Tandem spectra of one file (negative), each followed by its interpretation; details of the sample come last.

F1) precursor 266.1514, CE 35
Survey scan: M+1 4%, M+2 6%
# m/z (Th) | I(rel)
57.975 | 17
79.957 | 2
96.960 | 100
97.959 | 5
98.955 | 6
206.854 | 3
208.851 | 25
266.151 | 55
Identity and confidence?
Likely Dodecyl sulfate, CCCCCCCCCCCCOS(=O)(=O)O or a close isomer (C12H26O4S, [M-H]-). Likely class: Organic sulfuric acids and derivatives. What was isolated is the M+1 isotope of that ion. Observed at 1.0 min.

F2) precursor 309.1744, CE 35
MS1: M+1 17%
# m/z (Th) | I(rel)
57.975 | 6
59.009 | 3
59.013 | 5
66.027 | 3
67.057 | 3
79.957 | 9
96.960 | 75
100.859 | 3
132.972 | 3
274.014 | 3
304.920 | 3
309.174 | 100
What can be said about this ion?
Candidate ion formulas, none certain: C14H29O5S- (score 0.55, explains 49%). Top candidate: [M-H]- of C14H30O5S. If C14H29O5S-: assigned ions: 96.960 HO4S-, 59.013 C2H3O2-. Observed at 1.0 min.

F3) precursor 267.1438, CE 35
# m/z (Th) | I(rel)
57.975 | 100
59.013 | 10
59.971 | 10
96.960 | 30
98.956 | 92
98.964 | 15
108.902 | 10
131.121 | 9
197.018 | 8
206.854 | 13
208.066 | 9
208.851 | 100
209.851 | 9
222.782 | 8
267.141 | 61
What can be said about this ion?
Tentative composition C12H25O4S-. What was isolated is the M+2 isotope of that ion. The spectrum may be mixed. Observed at 1.0 min.

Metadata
Sample origin: Vibrio cholerae
Acquired on: Thermo Fusion Orbitrap
Sample: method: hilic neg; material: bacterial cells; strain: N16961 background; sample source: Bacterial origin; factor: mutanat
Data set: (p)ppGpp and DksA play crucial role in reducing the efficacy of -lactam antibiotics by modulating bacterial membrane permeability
